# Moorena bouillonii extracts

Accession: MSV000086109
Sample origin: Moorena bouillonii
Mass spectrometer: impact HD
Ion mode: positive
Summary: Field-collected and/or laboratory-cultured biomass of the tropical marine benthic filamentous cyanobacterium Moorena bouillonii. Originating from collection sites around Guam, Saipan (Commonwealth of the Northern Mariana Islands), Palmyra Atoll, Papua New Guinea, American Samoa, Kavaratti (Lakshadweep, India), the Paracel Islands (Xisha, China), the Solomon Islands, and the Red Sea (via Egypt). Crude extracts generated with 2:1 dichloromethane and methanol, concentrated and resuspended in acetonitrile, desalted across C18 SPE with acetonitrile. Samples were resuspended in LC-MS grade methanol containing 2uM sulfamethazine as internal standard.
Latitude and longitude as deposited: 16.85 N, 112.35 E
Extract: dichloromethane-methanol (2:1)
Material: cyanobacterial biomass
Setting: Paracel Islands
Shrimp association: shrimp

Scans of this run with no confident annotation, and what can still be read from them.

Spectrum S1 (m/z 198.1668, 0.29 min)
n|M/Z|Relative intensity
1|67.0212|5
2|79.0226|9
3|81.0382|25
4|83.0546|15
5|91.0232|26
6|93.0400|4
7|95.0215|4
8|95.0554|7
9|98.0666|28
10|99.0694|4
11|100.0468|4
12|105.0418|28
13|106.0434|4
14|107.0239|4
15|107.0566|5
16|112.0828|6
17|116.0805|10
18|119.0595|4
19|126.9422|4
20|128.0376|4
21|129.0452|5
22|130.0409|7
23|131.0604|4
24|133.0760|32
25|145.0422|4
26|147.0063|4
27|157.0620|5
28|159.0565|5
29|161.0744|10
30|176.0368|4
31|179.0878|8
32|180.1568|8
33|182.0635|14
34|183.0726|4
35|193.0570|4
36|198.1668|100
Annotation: Precursor loses H2O to 180.1568. No confident formula. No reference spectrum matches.

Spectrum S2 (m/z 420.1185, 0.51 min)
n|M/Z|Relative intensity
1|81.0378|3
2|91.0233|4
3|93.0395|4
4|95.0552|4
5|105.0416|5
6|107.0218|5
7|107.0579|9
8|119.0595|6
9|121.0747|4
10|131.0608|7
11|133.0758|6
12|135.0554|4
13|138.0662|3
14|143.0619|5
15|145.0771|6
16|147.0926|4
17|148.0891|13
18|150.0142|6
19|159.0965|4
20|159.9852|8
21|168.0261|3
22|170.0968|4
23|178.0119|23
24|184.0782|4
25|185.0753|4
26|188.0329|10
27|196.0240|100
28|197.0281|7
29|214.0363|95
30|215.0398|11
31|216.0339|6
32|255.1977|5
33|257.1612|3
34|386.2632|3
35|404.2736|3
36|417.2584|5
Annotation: Small ions: 133.0758 C8H9N2+, 131.0608 C8H7N2+. No confident formula. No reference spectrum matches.

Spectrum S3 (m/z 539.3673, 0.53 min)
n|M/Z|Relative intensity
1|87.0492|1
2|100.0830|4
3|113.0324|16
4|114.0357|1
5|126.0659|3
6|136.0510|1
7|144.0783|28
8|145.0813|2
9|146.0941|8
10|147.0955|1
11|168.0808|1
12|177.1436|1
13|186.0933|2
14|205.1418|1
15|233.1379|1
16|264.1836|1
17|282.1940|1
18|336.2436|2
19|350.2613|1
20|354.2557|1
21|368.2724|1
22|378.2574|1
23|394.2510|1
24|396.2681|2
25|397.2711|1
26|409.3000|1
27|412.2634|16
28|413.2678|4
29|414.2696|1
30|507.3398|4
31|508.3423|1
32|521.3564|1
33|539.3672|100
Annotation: Precursor loses CH4O to 507.3398. Small ions: 126.0659 C5H8N3O+. No confident formula. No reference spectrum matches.

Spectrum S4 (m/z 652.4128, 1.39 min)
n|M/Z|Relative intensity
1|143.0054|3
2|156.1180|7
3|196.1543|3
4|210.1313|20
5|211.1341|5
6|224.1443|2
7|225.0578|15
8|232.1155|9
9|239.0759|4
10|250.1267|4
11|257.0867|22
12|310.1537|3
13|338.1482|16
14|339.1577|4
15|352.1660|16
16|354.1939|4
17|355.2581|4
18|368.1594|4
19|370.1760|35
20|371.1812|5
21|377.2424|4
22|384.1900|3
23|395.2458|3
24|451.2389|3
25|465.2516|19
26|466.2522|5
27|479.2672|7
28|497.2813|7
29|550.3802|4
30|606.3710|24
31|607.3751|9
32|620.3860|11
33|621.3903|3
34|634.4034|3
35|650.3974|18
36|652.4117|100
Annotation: Precursor loses CH4O to 620.3860, C2H6O to 606.3710. No confident formula. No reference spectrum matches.

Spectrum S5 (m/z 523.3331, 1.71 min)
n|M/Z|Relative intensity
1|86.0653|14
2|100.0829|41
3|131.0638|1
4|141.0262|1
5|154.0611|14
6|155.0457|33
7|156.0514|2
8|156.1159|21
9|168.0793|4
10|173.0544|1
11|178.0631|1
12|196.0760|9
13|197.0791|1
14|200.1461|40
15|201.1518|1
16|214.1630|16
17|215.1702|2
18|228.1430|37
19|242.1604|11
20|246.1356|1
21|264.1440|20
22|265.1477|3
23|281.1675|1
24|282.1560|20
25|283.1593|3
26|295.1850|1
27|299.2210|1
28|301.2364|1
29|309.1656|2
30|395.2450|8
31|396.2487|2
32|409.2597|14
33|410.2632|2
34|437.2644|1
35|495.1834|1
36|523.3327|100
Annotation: Small ions: 155.0457 C6H7N2O3+, 154.0611 C6H8N3O2+. No confident formula. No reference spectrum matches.

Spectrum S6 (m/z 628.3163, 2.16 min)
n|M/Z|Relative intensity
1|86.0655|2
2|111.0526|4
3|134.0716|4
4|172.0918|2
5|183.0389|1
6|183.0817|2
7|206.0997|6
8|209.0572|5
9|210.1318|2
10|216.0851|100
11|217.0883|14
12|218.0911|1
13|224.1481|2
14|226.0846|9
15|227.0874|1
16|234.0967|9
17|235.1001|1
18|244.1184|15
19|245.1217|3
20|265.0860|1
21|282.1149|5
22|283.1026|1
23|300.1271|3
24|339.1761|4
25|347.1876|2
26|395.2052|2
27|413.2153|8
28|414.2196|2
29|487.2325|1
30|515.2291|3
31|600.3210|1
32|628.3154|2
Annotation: Ion formula probably C32H46N5O6S+. Another ion of the same compound would help confirm this.
Annotated peaks: m/z 134.0716 C7H8N3+; m/z 206.0997 C12H16NS+; m/z 234.0967 C9H16NO6+; m/z 413.2153 C25H33O3S+; m/z 628.3154 C32H46N5O6S+ precursor

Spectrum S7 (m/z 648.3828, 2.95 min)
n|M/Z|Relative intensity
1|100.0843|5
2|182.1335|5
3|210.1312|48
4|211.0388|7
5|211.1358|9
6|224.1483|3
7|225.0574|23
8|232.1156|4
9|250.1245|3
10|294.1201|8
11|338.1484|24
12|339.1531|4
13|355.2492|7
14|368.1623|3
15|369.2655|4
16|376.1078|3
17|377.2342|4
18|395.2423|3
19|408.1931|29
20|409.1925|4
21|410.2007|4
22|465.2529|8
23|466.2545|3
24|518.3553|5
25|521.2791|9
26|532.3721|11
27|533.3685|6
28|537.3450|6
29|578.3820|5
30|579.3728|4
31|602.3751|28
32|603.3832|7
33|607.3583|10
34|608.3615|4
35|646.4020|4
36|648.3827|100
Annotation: Precursor loses CH2O2 to 602.3751. No confident formula. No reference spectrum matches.

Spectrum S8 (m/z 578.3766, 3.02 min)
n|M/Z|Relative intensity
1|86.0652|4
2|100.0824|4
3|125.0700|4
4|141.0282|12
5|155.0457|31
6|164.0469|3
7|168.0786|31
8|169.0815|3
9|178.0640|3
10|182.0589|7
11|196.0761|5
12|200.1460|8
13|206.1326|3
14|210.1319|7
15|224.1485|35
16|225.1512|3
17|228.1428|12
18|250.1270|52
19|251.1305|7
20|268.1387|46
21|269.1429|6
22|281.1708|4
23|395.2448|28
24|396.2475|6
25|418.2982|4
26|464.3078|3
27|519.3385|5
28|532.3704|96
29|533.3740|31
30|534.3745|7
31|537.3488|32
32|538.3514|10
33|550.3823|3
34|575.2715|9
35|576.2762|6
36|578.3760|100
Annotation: Precursor loses CH2O2 to 532.3704. Small ions: 155.0457 C6H7N2O3+. No confident formula. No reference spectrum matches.

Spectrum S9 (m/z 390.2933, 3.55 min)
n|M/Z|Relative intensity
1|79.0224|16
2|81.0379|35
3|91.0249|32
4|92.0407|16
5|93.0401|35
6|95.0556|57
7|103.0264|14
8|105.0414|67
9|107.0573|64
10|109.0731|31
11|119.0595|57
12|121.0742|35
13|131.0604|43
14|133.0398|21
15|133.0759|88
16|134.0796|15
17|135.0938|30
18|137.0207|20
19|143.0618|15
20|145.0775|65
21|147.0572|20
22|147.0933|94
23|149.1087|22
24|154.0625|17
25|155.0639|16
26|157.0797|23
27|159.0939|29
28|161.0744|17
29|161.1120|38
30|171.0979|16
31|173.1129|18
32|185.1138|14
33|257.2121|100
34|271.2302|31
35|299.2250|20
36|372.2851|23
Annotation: Small ions: 133.0759 C8H9N2+, 131.0604 C8H7N2+. No confident formula. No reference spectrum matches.

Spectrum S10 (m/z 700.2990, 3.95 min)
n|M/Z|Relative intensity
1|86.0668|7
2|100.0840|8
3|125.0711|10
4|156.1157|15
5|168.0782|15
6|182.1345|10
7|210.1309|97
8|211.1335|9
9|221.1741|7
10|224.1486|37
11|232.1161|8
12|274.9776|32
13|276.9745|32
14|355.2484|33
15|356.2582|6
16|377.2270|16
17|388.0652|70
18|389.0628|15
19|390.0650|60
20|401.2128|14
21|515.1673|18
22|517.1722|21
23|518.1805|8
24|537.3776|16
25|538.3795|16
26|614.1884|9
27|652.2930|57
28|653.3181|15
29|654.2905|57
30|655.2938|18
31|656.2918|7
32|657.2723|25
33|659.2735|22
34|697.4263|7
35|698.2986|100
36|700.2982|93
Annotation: Precursor loses CH2O2 to 654.2905, CH4S to 652.2930. Small ions: 125.0711 C6H9N2O+. No confident formula. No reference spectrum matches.

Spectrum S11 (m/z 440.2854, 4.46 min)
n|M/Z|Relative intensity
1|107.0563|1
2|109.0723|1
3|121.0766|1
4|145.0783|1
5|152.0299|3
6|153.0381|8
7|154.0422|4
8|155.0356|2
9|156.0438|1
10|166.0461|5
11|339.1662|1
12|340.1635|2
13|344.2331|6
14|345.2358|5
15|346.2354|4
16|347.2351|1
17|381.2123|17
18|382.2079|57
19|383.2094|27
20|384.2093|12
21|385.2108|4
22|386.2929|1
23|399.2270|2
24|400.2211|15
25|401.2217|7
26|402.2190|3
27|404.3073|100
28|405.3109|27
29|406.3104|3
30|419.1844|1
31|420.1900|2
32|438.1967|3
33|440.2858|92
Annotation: Precursor loses HCl to 404.3073, C3H9N to 381.2123. No confident formula. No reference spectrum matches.

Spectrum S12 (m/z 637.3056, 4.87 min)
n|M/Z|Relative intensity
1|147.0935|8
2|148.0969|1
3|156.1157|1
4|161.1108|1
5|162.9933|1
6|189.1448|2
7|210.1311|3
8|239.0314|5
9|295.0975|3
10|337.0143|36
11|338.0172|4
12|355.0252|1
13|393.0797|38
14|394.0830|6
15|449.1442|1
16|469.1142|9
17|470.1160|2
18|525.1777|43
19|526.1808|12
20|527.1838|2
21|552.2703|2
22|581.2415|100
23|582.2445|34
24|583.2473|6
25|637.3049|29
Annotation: Ion formula probably C33H51O8P2+.

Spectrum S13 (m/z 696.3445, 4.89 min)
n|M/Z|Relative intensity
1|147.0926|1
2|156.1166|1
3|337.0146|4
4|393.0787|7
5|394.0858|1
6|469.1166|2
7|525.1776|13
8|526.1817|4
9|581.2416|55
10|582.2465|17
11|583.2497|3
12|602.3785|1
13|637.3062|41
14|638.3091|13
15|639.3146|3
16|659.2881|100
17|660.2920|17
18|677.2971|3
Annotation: No confident formula. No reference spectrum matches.

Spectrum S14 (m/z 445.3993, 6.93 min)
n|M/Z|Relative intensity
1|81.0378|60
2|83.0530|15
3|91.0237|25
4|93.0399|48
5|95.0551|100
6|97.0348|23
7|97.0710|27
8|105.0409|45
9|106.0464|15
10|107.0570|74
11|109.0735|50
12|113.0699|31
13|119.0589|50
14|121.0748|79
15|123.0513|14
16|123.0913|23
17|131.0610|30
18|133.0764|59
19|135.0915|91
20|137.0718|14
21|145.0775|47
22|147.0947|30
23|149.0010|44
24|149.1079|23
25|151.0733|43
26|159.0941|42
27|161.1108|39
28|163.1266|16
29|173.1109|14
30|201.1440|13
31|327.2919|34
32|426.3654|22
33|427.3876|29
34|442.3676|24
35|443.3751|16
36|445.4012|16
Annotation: Precursor loses H2O to 427.3876. Small ions: 149.1079 C9H13N2+, 135.0915 C8H11N2+, 133.0764 C8H9N2+, 131.0610 C8H7N2+, 123.0913 C7H11N2+. No confident formula. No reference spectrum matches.

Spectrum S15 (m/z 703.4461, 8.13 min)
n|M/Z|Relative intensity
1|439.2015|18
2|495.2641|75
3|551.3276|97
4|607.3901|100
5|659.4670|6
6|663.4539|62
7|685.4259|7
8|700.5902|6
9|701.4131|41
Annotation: Ion formula probably C42H65NaO5P+.
Annotated peaks: m/z 439.2015 C24H33NaO4P+; m/z 663.4539 C42H64O4P+ (HNaO lost)
